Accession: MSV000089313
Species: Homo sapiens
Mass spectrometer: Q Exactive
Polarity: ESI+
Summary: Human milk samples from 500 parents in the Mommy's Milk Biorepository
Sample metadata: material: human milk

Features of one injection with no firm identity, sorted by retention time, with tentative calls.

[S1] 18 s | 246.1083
# large [above 30% of base peak]
114.0663 [C4H8N3O+ (loss of C5H8O4)]
# medium [10-30%]
85.0286 [C4H5O2+ (loss of C5H11N3O3)], 246.1086 [C9H16N3O5+ precursor]
# small [below 10%]
57.0339, 69.0339, 73.0287, 90.0551 [C3H8NO2+ (loss of C6H8N2O3)], 97.0285 [C5H5O2+ (loss of C4H11N3O3)], 98.9842, 115.0390, 115.0695, 157.0608, 229.0321
Likely formula C9H15N3O5 ([M+H]+, ion C9H16N3O5+). (p = 0.84)

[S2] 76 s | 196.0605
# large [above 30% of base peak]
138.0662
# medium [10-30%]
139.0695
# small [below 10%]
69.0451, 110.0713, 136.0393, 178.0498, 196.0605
Composition C9H10NO4+; not identified further.

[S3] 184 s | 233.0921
# large [above 30% of base peak]
73.0287 [C3H5O2+ (loss of C9H8N2O)], 155.0703 [C8H11O3+ (loss of C4H2N2)], 173.0808, 188.0918, 215.0811 [C12H11N2O2+ (loss of H2O)], 217.1070, 233.0919 [C12H13N2O3+ precursor]
# medium [10-30%]
81.0336 [C5H5O+ (loss of C7H8N2O2)], 97.0647 [C6H9O+ (loss of C6H4N2O2)], 101.0597 [C5H9O2+ (loss of C7H4N2O)], 111.0439 [C6H7O2+ (loss of C6H6N2O)], 160.0757 [C10H10NO+ (loss of C2H3NO2)], 188.0702 [C11H10NO2+ (loss of CH3NO)], 217.0970
Composition C12H13N2O3+; not identified further. (p = 0.94)

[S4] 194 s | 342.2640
# large [above 30% of base peak]
58.0656 [C3H8N+], 85.0286 [C4H5O2+], 342.2639 [C19H36NO4+ precursor]
# medium [10-30%]
61.0288 [C2H5O2+], 74.0967 [C4H12N+], 81.0700 [C6H9+], 91.0391 [C3H7O3+], 123.1168 [C9H15+], 140.1436 [C9H18N+], 145.0496 [C6H9O4+ (loss of C13H27N)], 245.1036, 246.1112
# small [below 10%]
89.0596, 127.0389 [C6H7O3+]
Best ion formula, uncertain: C19H36NO4+. (p = 0.80)

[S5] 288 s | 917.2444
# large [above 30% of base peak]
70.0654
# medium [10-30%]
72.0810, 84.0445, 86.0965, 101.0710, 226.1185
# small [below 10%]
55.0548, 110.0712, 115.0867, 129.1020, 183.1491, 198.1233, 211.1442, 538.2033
By mass alone: 129.1020 C6H13N2O+, 115.0867 C5H11N2O+, 110.0712 C5H8N3+, 101.0710 C4H9N2O+, 86.0965 C5H12N+, 84.0445 C4H6NO+, 72.0810 C4H10N+, 70.0654 C4H8N+. Commonly read as 86.0965 (leucine or isoleucine immonium), 84.0445 (glutamate or glutamine fragment), 70.0654 (proline immonium), though other structures fit.

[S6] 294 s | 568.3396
# large [above 30% of base peak]
104.1070 [C5H14NO+], 184.0734 [C5H15NO4P+]
# medium [10-30%]
86.0965 [C5H12N+]
# small [below 10%]
60.0812 [C3H10N+], 90.9766, 105.1104, 124.9999 [C2H6O4P+], 146.9816, 185.0768
Tentatively the lipid LPC 22:6 (C30H50NO7P, [M+H]+). (p = 0.55)

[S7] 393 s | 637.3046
# large [above 30% of base peak]
57.0704 [C4H9+], 339.2895 [C21H39O3+]
# medium [10-30%]
69.0702 [C5H9+], 81.0701 [C6H9+], 83.0493 [C5H7O+], 83.0856 [C6H11+], 95.0855 [C7H11+], 135.1168 [C10H15+], 147.1170 [C11H15+], 337.0228, 341.3062 [C21H41O3+], 393.0855 [C15H23O8P2+]
# small [below 10%]
337.2728, 581.2436 [C29H43O8P2+ (loss of C4H8)]
Best ion formula, uncertain: C33H51O8P2+. This ion alone may not settle the call. (p = 0.68)

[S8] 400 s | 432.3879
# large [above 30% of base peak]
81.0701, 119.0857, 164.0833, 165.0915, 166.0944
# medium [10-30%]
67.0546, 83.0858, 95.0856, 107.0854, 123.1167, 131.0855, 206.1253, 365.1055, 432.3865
By mass alone: 165.0915 C10H13O2+, 131.0855 C10H11+, 123.1167 C9H15+, 119.0857 C9H11+, 107.0854 C8H11+, 95.0856 C7H11+, 83.0858 C6H11+, 81.0701 C6H9+, 67.0546 C5H7+.
